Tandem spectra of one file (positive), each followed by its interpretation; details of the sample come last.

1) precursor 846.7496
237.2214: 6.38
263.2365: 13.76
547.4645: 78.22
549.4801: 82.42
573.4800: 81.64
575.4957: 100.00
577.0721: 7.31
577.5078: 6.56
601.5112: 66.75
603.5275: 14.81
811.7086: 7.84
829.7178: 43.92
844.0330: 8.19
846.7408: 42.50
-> Composition C53H100NO6+; not identified further. A better scan would help confirm this. RT = 10.2 min

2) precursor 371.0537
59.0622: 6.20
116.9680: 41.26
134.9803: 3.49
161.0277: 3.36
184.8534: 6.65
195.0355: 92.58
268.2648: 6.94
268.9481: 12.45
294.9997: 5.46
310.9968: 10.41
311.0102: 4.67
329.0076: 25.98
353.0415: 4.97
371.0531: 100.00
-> Likely metal adduct ion. Estimated probability 0.78. RT = 9.2 min

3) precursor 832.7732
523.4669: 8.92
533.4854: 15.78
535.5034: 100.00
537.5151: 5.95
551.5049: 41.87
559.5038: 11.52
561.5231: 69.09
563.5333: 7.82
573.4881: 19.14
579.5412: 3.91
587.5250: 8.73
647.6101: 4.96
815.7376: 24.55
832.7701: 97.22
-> Best ion formula, uncertain: C53H102NO5+. A better scan would help confirm this. RT = 10.6 min

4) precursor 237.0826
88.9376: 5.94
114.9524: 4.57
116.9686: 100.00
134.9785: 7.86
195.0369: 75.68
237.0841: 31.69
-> Reads as calcium adduct ion (CaC8H21O3S+). Estimated probability 0.93. RT = 9.2 min

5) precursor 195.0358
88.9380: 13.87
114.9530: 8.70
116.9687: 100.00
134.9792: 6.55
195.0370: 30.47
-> Likely inorganic or metal-containing ion. Estimated probability 0.80. RT = 9.7 min

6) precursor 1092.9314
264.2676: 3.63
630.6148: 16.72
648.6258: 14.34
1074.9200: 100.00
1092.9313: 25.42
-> Composition C66H126NO10+; not identified further. RT = 10.1 min

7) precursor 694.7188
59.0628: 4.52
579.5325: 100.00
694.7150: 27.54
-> Likely inorganic or metal-containing ion. A better scan would help confirm this. Estimated probability 0.73. RT = 9.4 min

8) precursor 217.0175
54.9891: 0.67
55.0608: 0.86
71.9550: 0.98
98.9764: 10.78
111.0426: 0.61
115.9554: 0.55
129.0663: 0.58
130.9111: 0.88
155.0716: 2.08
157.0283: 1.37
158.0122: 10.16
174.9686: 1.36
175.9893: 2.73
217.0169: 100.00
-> Reads as iron adduct ion (FeC10H11NO+). Estimated probability 0.55. RT = 11.1 min

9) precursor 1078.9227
264.2695: 3.01
616.6009: 13.34 = C41H78NO2+
634.6113: 11.40 = C41H80NO3+
1060.9080: 100.00 = C65H122NO9+ (H2O lost)
1078.9188: 32.15 = C65H124NO10+ precursor
-> Ion C65H124NO10+, likely [M+H]+ of C65H123NO10; structure open. Class: Sphingolipids. Estimated probability 0.97. RT = 9.9 min.
Possible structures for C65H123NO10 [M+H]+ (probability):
- CCCCCCC=CCCCCCCCCCC(=O)OC1C(OCC(NC(=O)C(O)CCCCCCCCCCCCCCCCCCCCCC)C(O)C=CCCCCCCCCCCCC)OC(CO)C(O)C1O: 0.23
- CCCCCCCCC=CCCCCCCCC(=O)OC1C(OCC(NC(=O)C(O)CCCCCCCCCCCCCCCCCCCCC)C(O)C=CCCCCCCCCCCCCC)OC(CO)C(O)C1O (in silico): 0.03
- something else: 0.74

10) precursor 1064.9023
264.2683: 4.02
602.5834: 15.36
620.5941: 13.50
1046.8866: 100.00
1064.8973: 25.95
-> Ion C64H122NO10+, likely [M+H]+ of C64H121NO10; structure open. RT = 9.8 min

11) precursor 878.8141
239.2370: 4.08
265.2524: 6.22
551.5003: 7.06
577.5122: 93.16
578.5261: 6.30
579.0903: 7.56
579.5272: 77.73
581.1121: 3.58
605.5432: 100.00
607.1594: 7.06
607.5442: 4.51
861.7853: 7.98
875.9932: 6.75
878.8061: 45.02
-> Composition C55H108NO6+; not identified further. A better scan would help confirm this. RT = 10.8 min

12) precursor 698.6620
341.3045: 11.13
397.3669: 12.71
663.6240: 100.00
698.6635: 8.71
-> Composition C43H88NO5+; not identified further. A better scan would help confirm this. RT = 9.7 min

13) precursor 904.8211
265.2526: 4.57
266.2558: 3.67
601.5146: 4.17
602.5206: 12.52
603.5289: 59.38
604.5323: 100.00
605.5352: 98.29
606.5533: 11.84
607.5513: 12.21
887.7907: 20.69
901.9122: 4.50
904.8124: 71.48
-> Composition C57H108NO6+; not identified further. Class: Glycerolipids. What was isolated is the M+2 isotope of that ion. Estimated probability 0.92. RT = 10.6 min

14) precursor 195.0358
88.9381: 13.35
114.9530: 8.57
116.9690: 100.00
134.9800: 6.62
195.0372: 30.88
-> Likely inorganic or metal-containing ion. Estimated probability 0.80. RT = 11.0 min

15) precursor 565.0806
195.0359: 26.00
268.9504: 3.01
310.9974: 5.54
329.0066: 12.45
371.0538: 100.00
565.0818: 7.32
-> Formula candidates: C27H22N2O8PS+, score 0.11. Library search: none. RT = 10.8 min

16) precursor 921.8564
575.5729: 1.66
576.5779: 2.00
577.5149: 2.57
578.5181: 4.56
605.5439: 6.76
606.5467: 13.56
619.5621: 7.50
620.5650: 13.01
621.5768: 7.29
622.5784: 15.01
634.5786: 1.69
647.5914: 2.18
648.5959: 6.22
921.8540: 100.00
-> Best ion formula, uncertain: C58H114NO6+. What was isolated is the M+1 isotope of that ion. Estimated probability 0.62. RT = 11.1 min

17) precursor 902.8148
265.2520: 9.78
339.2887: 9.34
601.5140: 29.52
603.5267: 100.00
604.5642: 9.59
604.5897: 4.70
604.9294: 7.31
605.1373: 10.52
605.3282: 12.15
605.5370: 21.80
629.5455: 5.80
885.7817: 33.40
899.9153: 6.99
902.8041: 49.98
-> Composition C57H108NO6+; not identified further. A better scan would help confirm this. RT = 10.6 min

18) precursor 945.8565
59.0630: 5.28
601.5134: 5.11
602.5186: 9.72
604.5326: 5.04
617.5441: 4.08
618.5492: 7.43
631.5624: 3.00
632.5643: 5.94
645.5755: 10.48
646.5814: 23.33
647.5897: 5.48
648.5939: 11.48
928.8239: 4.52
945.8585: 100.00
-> Best ion formula, uncertain: C60H114NO6+. What was isolated is the M+1 isotope of that ion. Estimated probability 0.68. RT = 11.0 min

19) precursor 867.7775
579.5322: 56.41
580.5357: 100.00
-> Composition C55H104NaO5+; not identified further. This ion alone may not settle the call. RT = 11.1 min

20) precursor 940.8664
591.5673: 8.84
594.5909: 3.24
595.6018: 3.18
599.5014: 17.87 = C39H67O4+
601.5159: 8.23 = C39H69O4+
617.5862: 3.78
641.5800: 16.68
643.5985: 100.00 = C43H79O3+
645.6157: 13.09 = C43H81O3+
855.7376: 4.98
923.8370: 44.06 = C61H111O5+ (NH3 lost)
-> Ion C61H114NO5+, likely [M+NH4]+ of C61H110O5; structure open. Estimated probability 0.82. RT = 11.2 min

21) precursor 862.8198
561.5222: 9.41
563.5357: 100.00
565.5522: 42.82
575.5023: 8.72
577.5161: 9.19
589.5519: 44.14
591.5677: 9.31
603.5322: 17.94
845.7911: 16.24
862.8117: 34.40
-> Composition C55H108NO5+; not identified further. RT = 11.0 min

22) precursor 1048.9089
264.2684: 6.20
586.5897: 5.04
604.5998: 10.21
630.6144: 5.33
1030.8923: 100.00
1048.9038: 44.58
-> Best ion formula, uncertain: C64H122NO9+. RT = 9.9 min

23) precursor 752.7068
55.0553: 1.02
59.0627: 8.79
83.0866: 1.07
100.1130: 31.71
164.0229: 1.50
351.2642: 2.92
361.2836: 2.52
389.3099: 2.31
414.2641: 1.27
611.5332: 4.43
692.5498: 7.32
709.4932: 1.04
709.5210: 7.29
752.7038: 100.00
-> Small ions: 100.1130 C6H14N+. Formula candidates: C47H94NO5+, score 0.30. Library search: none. RT = 9.3 min

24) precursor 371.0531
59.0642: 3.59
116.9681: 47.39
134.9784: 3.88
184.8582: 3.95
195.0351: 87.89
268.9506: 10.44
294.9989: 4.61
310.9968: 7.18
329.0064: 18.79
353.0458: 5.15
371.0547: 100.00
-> Likely metal adduct ion. Estimated probability 0.78. RT = 9.7 min

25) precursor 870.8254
184.0732: 6.18
571.5450: 10.45 = C39H71O2+
573.4847: 16.21 = C37H65O4+
573.5578: 100.00 = C39H73O2+
575.4993: 4.52
575.5728: 11.31 = C39H75O2+
582.5428: 3.00
599.5032: 12.12
853.7313: 7.39
853.7979: 21.90 = C57H105O4+ (NH3 lost)
-> Ion C57H108NO4+, likely [M+NH4]+ of C57H104O4; structure open. Estimated probability 0.70. RT = 11.2 min

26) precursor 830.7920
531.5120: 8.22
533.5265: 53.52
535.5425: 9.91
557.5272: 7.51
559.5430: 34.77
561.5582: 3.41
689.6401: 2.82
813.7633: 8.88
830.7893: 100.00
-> No formula scored well. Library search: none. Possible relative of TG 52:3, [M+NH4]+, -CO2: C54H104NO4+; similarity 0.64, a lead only. RT = 11.0 min

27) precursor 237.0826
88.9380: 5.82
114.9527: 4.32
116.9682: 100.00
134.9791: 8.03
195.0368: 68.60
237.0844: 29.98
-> Reads as calcium adduct ion (CaC8H21O3S+). Estimated probability 0.93. RT = 9.7 min

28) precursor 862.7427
549.4864: 9.91 = C35H65O4+
563.4636: 19.73 = C35H63O5+
565.4797: 7.31 = C35H65O5+
575.4995: 18.37
577.5151: 8.41
587.5963: 1.60
589.4799: 41.26 = C37H65O5+
591.4944: 21.67
603.5309: 5.19 = C39H71O4+
617.5146: 4.82 = C39H69O5+
677.6381: 4.64
845.7180: 24.08 = C53H97O7+ (NH3 lost)
862.7437: 100.00 = C53H100NO7+ precursor
-> Ion C53H100NO7+, likely [M+NH4]+ of C53H96O7; structure open. Class: Glycerolipids. Estimated probability 0.99. RT = 9.3 min

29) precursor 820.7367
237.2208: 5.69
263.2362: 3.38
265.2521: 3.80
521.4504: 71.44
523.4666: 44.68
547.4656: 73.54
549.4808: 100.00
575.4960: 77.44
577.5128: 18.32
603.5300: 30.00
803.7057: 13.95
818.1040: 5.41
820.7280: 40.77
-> Composition C51H98NO6+; not identified further. A better scan would help confirm this. Some main peaks are unassigned, so the spectrum may be mixed. RT = 10.1 min

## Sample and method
Organism or sample type: Mus musculus
Time: 36 weeks of age
Method: QTOF positive mode
Material: sciatic nerve
Treatment: high-fat diet (54% kcal lard)
Genotype: ob/+ heterozygote
Strain: BTBR
Project: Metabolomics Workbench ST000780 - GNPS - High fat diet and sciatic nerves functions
